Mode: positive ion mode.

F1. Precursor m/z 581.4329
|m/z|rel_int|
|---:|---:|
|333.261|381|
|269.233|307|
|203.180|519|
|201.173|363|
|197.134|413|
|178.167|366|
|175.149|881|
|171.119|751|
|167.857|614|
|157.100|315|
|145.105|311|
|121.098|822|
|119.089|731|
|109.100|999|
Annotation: Ion formula probably C41H57O2+. This scan alone may not settle the call. Much of the strong signal is not assigned to this ion. Eluted at 454 s. CE 20.

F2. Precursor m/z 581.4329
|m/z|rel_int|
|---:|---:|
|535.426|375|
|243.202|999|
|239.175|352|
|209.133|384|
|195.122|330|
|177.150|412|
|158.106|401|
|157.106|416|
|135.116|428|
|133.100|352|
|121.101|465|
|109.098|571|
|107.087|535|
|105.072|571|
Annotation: Ion formula probably C41H57O2+. This scan alone may not settle the call. Much of the strong signal is not assigned to this ion. Eluted at 454 s. CE 20.

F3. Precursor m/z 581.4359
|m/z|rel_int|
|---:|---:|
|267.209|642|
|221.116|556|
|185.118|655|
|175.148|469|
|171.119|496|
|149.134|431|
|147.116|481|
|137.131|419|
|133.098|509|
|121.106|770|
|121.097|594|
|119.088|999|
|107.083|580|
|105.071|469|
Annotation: Ion formula probably C41H57O2+. This scan alone may not settle the call. Much of the strong signal is not assigned to this ion. Eluted at 454 s. CE 20.

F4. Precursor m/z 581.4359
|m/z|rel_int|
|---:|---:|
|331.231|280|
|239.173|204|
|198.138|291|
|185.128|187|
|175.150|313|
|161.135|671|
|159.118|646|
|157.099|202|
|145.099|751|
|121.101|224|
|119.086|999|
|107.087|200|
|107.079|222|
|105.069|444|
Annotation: Ion formula probably C41H57O2+. This scan alone may not settle the call. Much of the strong signal is not assigned to this ion. Eluted at 455 s. CE 20.

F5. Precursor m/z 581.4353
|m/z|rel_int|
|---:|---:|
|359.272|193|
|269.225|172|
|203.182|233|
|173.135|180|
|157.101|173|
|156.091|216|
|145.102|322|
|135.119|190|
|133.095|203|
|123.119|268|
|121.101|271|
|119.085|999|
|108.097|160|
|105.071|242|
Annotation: Ion formula probably C41H57O2+. Much of the strong signal is not assigned to this ion. Eluted at 456 s. CE 20.

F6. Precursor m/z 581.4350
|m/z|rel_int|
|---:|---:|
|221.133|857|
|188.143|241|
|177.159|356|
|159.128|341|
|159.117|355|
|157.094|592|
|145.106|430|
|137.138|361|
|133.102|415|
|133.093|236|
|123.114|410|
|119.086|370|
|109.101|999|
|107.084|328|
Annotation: Ion formula probably C41H57O2+. This scan alone may not settle the call. Much of the strong signal is not assigned to this ion. Eluted at 456 s. CE 20.

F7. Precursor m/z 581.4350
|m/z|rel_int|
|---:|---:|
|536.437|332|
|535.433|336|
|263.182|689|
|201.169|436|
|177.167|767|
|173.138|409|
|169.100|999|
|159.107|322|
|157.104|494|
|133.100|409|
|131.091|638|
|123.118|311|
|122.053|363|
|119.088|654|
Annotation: Ion formula probably C41H57O2+. This scan alone may not settle the call. Much of the strong signal is not assigned to this ion. Eluted at 457 s. CE 20.

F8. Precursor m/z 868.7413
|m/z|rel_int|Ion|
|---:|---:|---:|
|868.741|406|precursor|
|851.717|118|C55H95O6+ loss of NH3|
|851.685|322||
|597.483|193||
|596.488|137|C35H66NO6+|
|595.475|747|C39H63O4+|
|575.501|190|C37H67O4+|
|574.500|323|C33H68NO6+|
|574.478|262||
|573.507|351|C34H69O6+|
|573.483|999||
|571.470|178|C37H63O4+|
|261.221|281|C18H29O+|
|133.103|106||
Annotation: Composition C55H98NO6+; not identified further. (p = 0.95). Eluted at 457 s. CE 20.

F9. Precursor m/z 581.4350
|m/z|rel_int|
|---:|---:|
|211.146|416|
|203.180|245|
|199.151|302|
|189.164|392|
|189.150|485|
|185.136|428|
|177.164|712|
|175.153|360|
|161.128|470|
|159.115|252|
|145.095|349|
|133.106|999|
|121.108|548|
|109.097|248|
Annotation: Ion formula probably C41H57O2+. This scan alone may not settle the call. Much of the strong signal is not assigned to this ion. Eluted at 458 s. CE 20.

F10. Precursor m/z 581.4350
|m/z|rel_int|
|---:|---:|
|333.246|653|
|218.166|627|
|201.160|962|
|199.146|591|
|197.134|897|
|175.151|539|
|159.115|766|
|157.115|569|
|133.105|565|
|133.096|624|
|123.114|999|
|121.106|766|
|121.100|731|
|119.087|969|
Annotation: Ion formula probably C41H57O2+. This scan alone may not settle the call. Much of the strong signal is not assigned to this ion. Eluted at 458 s. CE 20.

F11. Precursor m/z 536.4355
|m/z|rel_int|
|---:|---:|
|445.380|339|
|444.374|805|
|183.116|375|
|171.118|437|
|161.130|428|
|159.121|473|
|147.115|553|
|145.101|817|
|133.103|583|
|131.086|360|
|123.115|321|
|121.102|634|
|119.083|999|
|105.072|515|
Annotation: Fragments with one fitting formula: 145.101 C11H13+, 131.086 C10H11+, 121.102 C9H13+. Eluted at 460 s. CE 20.

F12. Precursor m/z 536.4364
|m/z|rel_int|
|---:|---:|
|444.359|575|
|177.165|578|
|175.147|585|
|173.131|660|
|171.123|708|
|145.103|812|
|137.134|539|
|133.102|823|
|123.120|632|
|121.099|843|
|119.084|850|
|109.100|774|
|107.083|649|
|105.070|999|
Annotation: Fragments with one fitting formula: 133.102 C10H13+, 105.070 C8H9+. Eluted at 461 s. CE 20.

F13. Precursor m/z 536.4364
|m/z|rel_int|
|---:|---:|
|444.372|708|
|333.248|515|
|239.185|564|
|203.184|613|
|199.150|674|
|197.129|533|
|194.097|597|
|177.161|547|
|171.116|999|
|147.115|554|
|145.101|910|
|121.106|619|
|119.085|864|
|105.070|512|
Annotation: Fragments with one fitting formula: 145.101 C11H13+, 119.085 C9H11+, 105.070 C8H9+. Eluted at 463 s. CE 20.

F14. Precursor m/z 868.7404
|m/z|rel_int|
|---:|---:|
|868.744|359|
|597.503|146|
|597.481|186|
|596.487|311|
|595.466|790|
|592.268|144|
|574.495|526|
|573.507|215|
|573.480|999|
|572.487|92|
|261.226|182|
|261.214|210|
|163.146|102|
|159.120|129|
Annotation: Composition C55H98NO6+; not identified further. This scan alone may not settle the call. Eluted at 463 s. CE 20.

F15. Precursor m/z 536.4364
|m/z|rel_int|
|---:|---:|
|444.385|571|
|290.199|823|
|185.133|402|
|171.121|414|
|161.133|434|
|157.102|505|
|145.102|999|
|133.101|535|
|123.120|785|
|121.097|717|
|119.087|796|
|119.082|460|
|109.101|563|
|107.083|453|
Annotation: Fragments with one fitting formula: 161.133 C12H17+, 157.102 C12H13+, 145.102 C11H13+, 133.101 C10H13+, 121.097 C4H13N2O2+, 109.101 C8H13+. Eluted at 463 s. CE 20.

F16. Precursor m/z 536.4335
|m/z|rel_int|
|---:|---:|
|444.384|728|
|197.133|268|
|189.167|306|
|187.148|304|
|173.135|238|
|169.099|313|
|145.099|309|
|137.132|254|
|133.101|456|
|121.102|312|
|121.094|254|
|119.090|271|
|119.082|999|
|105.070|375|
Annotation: Fragments with one fitting formula: 133.101 C10H13+, 105.070 C8H9+. Eluted at 464 s. CE 20.

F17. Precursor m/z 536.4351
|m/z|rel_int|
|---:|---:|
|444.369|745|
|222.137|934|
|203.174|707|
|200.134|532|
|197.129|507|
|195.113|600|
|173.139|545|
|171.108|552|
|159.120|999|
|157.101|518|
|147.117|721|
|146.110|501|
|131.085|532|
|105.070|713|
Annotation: Fragments with one fitting formula: 157.101 C12H13+, 147.117 C11H15+, 105.070 C8H9+. Eluted at 465 s. CE 20.

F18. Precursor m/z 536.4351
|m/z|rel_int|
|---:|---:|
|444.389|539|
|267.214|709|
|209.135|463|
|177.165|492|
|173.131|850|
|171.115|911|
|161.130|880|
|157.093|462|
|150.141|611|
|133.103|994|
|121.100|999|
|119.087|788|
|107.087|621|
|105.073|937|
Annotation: Unassigned. Eluted at 465 s. CE 20.

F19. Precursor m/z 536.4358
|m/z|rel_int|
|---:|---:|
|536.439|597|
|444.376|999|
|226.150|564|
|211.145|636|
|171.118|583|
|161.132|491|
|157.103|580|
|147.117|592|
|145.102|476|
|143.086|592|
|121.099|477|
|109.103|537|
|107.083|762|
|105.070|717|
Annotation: Fragments with one fitting formula: 171.118 C13H15+, 161.132 C12H17+, 147.117 C11H15+, 145.102 C11H13+, 143.086 C11H11+, 105.070 C8H9+. Eluted at 466 s. CE 20.

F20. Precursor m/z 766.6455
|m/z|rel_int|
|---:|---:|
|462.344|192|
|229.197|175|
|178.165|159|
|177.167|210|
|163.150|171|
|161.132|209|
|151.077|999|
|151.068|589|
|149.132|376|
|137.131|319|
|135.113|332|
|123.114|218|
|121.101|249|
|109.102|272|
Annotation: Ion formula probably C53H84NO2+. This scan alone may not settle the call. Eluted at 466 s. CE 20.

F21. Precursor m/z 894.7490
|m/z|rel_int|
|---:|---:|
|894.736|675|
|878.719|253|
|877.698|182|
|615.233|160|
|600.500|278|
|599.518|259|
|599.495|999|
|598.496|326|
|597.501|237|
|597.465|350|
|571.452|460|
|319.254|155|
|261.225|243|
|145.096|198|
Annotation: Ion formula probably C57H100NO6+. Eluted at 466 s. CE 20.

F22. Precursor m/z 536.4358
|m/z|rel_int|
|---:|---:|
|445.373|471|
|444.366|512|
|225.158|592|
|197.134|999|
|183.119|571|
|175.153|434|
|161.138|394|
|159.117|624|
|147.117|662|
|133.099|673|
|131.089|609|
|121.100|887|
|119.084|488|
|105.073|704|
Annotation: Neutral losses: C3H9NO2 to 445.373. Fragments with one fitting formula: 159.117 C12H15+, 147.117 C11H15+. Eluted at 466 s. CE 20.

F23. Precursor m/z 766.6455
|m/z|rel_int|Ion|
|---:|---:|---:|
|203.108|120||
|191.106|133|C12H15O2+|
|177.164|144|C13H21+|
|175.146|119||
|163.148|180|C12H19+|
|152.079|158||
|151.075|999|C9H11O2+|
|149.134|305|C11H17+|
|147.115|128||
|137.134|310||
|135.118|295|C10H15+|
|123.116|351|C9H15+|
|121.102|313|C9H13+|
|109.101|430|C8H13+|
Annotation: Likely formula C53H80O2 ([M+NH4]+, ion C53H84NO2+). (p = 0.84). Eluted at 467 s. CE 20.
Ranked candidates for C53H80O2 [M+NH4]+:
- Plastoquinone, CC(C)=CCCC(C)=CCCC(C)=CCCC(C)=CCCC(C)=CCCC(C)=CCCC(C)=CCCC(C)=CCCC(C)=CCC1=CC(=O)C(C)=C(C)C1=O 0.46
- CC(C)=CCCC(C)=CCCC(C)=CCCC(C)=CCCC(C)=CCCC=C(C)CCC(C)=CCCC(C)=CCCC(C)=CCC1=CC(=O)C(C)=C(C)C1=O 0.04
- not listed 0.50

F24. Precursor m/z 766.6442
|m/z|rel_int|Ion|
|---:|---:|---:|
|203.177|135||
|189.165|118||
|177.164|162|C13H21+|
|163.148|217|C12H19+|
|161.132|148|C12H17+|
|151.075|999|C9H11O2+|
|149.131|376||
|147.119|145||
|137.131|157|C10H17+|
|135.116|201|C10H15+|
|123.117|193|C9H15+|
|121.102|230|C9H13+|
|109.102|308|C8H13+|
|107.084|180|C8H11+|
Annotation: Likely formula C53H80O2 ([M+NH4]+, ion C53H84NO2+). (p = 0.84). Eluted at 467 s. CE 20.
Ranked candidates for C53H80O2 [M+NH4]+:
- Plastoquinone, CC(C)=CCCC(C)=CCCC(C)=CCCC(C)=CCCC(C)=CCCC(C)=CCCC(C)=CCCC(C)=CCCC(C)=CCC1=CC(=O)C(C)=C(C)C1=O 0.46
- CC(C)=CCCC(C)=CCCC(C)=CCCC(C)=CCCC(C)=CCCC=C(C)CCC(C)=CCCC(C)=CCCC(C)=CCC1=CC(=O)C(C)=C(C)C1=O 0.04
- not listed 0.50

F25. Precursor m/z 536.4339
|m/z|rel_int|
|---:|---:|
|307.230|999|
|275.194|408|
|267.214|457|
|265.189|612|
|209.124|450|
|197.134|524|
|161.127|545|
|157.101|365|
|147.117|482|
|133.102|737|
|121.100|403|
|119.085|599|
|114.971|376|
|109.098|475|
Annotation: Fragments with one fitting formula: 157.101 C12H13+, 147.117 C11H15+, 133.102 C10H13+. Eluted at 467 s. CE 20.

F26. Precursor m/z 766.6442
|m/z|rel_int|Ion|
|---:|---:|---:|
|191.107|132|C12H15O2+|
|189.163|151|C14H21+|
|177.162|156||
|163.147|189|C12H19+|
|161.133|122|C12H17+|
|151.075|999|C9H11O2+|
|149.133|315|C11H17+|
|147.118|117|C11H15+|
|137.133|172|C10H17+|
|135.116|211|C10H15+|
|123.117|261|C9H15+|
|121.101|261|C9H13+|
|109.101|355|C8H13+|
|107.085|153|C8H11+|
Annotation: Likely formula C53H80O2 ([M+NH4]+, ion C53H84NO2+). (p = 0.85). Eluted at 468 s. CE 20.
Ranked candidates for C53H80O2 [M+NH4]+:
- Plastoquinone, CC(C)=CCCC(C)=CCCC(C)=CCCC(C)=CCCC(C)=CCCC(C)=CCCC(C)=CCCC(C)=CCCC(C)=CCC1=CC(=O)C(C)=C(C)C1=O 0.46
- CC(C)=CCCC(C)=CCCC(C)=CCCC(C)=CCCC(C)=CCCC=C(C)CCC(C)=CCCC(C)=CCCC(C)=CCC1=CC(=O)C(C)=C(C)C1=O 0.04
- not listed 0.50

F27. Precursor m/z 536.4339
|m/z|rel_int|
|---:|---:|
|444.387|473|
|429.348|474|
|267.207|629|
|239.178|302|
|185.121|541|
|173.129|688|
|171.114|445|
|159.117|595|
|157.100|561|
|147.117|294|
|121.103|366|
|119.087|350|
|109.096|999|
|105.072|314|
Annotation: Fragments with one fitting formula: 159.117 C12H15+, 147.117 C11H15+. Eluted at 468 s. CE 20.

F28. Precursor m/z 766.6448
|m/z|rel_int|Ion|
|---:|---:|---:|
|203.178|113|C15H23+|
|191.106|146|C12H15O2+|
|189.164|125|C14H21+|
|177.165|153|C13H21+|
|163.148|148|C12H19+|
|161.133|122|C12H17+|
|151.075|999|C9H11O2+|
|149.133|335|C11H17+|
|137.132|147|C10H17+|
|135.116|283|C10H15+|
|123.117|220|C9H15+|
|121.101|282|C9H13+|
|109.102|372|C8H13+|
|107.086|177|C8H11+|
Annotation: Likely formula C53H80O2 ([M+NH4]+, ion C53H84NO2+). (p = 0.85). Eluted at 469 s. CE 20.
Ranked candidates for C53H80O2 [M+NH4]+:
- Plastoquinone, CC(C)=CCCC(C)=CCCC(C)=CCCC(C)=CCCC(C)=CCCC(C)=CCCC(C)=CCCC(C)=CCCC(C)=CCC1=CC(=O)C(C)=C(C)C1=O 0.46
- CC(C)=CCCC(C)=CCCC(C)=CCCC(C)=CCCC(C)=CCCC=C(C)CCC(C)=CCCC(C)=CCCC(C)=CCC1=CC(=O)C(C)=C(C)C1=O 0.04
- not listed 0.50

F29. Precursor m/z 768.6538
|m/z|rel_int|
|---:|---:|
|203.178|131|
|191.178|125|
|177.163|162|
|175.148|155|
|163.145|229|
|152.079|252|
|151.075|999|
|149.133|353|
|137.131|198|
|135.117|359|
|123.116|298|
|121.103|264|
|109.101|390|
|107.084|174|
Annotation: Likely formula C53H80O2 ([M+NH4]+, ion C53H84NO2+). The selected precursor is its M+2 isotope peak. (p = 0.71). Eluted at 469 s. CE 20.

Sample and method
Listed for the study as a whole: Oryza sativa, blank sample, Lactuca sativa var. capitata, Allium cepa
Acquired on: Waters Xevo G2 Q-Tof
Run details: growth med: soil (promix and vermiculite); cultivar: Focus; tissue: leaf, stem
Project: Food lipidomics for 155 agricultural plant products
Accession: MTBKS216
